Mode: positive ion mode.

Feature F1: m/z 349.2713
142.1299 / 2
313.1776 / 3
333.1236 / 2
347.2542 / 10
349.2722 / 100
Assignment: Tentative composition C22H37O3+. A better scan would help confirm this. Eluted at 470 s.

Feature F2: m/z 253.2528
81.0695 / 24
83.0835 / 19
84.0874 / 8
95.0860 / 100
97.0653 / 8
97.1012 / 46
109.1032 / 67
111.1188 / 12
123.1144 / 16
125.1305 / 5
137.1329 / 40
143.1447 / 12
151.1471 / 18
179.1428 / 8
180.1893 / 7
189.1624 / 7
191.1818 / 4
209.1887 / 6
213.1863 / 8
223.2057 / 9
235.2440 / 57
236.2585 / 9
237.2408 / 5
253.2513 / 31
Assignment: Ion C17H33O+, likely [M+H]+ of C17H32O; structure open. A better scan would help confirm this. Estimated probability 0.77. Eluted at 472 s.
Peaks:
  81.0695 C6H9+
  95.0860 C7H11+
  97.0653 C6H9O+
  97.1012 C7H13+
  137.1329 C10H17+
  151.1471 C11H19+
  209.1887 C14H25O+ (loss of C3H8)
  223.2057 C15H27O+ (loss of C2H6)
  253.2513 precursor

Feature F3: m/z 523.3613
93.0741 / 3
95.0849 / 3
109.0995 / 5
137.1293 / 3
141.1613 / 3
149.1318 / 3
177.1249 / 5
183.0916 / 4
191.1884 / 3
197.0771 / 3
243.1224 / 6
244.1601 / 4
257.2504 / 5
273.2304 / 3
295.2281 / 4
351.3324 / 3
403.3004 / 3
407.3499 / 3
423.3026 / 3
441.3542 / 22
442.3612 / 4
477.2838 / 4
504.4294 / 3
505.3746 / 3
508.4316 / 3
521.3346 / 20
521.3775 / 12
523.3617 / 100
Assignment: Tentative composition C28H52NaO7+. A better scan would help confirm this. Eluted at 472 s.

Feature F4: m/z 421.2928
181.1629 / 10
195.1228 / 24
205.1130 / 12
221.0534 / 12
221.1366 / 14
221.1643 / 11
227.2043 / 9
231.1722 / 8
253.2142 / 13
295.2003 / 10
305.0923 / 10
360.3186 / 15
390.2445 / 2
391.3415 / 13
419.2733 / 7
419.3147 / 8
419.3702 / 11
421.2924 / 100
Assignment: Tentative composition C23H42NaO5+. This ion alone may not settle the call. Eluted at 475 s.

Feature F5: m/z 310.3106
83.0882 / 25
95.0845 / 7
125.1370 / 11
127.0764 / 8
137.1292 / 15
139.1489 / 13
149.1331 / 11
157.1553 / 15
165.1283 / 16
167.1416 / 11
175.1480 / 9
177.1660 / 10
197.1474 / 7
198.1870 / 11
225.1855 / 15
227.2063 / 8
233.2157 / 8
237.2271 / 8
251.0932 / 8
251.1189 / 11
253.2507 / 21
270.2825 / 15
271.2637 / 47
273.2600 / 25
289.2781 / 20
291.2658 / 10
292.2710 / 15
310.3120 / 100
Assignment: Tentative composition C20H40NO+. A better scan would help confirm this. Eluted at 474 s.

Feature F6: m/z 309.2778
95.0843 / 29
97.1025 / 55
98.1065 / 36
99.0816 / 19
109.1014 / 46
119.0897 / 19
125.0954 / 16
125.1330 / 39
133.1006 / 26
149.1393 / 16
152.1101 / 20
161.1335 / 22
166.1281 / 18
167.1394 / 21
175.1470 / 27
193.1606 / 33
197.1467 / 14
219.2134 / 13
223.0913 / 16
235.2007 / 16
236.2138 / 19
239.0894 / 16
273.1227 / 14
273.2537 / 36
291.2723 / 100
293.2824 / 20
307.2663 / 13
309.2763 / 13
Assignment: Composition C20H37O2+; not identified further. Eluted at 476 s.

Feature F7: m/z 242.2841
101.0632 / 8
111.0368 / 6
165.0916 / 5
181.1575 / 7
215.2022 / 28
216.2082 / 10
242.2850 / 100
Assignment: Tentative composition C16H36N+. Eluted at 476 s.

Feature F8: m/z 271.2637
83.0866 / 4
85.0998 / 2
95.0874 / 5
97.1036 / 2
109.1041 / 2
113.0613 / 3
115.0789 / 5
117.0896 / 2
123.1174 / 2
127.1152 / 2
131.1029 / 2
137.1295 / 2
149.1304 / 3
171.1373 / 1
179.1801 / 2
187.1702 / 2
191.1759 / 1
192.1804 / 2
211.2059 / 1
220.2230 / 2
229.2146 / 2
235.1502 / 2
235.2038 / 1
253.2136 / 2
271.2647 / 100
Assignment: Ion C17H35O2+, likely [M+H]+ of C17H34O2; structure open. Eluted at 474 s.

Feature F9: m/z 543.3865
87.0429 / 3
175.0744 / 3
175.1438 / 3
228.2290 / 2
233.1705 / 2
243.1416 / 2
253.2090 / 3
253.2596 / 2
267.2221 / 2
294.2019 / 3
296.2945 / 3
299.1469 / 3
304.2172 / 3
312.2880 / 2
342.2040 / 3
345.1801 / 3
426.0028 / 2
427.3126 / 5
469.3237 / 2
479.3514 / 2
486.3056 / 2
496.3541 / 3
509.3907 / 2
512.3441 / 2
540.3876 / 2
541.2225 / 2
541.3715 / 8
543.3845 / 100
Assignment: Losses from the precursor: CH5N to 512.3441. Fragments with one fitting formula: 87.0429 C4H7O2+. No formula scored well. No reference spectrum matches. Eluted at 475 s.

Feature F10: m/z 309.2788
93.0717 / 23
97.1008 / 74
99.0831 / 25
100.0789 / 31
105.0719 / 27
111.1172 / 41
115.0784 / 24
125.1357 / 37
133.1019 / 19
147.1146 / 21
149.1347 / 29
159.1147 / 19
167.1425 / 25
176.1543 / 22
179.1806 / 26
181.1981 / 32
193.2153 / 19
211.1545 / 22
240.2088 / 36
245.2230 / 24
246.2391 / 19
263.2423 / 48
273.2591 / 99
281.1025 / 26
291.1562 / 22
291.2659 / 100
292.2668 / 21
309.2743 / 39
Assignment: Composition C20H37O2+; not identified further. Eluted at 477 s.

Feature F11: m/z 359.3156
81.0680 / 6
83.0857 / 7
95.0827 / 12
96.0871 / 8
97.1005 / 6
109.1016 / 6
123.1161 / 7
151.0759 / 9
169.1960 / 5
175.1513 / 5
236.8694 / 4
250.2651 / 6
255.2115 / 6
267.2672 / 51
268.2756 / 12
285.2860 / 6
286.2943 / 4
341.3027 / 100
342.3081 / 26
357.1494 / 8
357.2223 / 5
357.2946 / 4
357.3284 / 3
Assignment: A weak lead: MG 18:0, C21H42O4, [M+H]+. Estimated probability 0.66. Eluted at 472 s.
Peaks:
  83.0857 C6H11+
  97.1005 C7H13+
  109.1016 C8H13+
  123.1161 C9H15+
  169.1960 C12H25+
  267.2672 C18H35O+ (loss of C3H8O3)
  341.3027 C21H41O3+ (loss of H2O)

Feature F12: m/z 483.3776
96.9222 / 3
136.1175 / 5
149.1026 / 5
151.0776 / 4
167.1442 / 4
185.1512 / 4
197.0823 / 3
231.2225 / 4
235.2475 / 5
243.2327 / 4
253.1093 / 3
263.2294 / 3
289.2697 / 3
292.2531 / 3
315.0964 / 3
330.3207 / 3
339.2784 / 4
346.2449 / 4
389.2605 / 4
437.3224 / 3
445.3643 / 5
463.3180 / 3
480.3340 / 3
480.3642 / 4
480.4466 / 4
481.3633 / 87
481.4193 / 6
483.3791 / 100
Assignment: Tentative composition C30H52NaO3+. A better scan would help confirm this. Eluted at 476 s.

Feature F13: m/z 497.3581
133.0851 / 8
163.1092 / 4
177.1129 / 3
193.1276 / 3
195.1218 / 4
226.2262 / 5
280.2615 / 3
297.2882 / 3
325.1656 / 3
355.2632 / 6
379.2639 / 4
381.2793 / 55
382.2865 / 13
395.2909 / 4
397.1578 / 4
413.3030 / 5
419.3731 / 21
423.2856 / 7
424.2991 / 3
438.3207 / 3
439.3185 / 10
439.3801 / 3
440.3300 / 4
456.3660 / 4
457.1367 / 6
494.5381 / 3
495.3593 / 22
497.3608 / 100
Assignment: Composition C30H50NaO4+; not identified further. A better scan would help confirm this. Eluted at 474 s.

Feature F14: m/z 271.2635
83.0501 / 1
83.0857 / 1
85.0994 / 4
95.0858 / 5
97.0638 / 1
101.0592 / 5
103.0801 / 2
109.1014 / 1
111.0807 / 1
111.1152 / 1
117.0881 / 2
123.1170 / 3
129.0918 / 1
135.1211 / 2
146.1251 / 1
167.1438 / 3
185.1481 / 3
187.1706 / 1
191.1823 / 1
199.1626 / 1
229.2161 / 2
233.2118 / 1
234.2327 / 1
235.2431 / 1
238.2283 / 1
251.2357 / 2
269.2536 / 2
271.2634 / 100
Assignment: Tentative composition C17H35O2+. Eluted at 471 s.

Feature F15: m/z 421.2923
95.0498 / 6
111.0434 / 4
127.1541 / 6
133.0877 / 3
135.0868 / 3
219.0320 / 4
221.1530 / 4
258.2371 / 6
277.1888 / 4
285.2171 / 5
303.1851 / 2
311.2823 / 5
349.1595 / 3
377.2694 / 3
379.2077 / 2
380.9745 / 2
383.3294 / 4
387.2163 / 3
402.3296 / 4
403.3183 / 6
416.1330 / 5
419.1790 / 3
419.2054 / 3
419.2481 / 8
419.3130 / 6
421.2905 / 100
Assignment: Tentative composition C23H42NaO5+. This ion alone may not settle the call. Eluted at 471 s.

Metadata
Organism or sample type: Homo sapiens
Acquired on: maXis
Preparation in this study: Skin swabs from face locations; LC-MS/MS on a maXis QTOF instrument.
Treatment: Colgate facial cleanser
Time: day 14, 88 hours after use
Material: facial skin swab
Project: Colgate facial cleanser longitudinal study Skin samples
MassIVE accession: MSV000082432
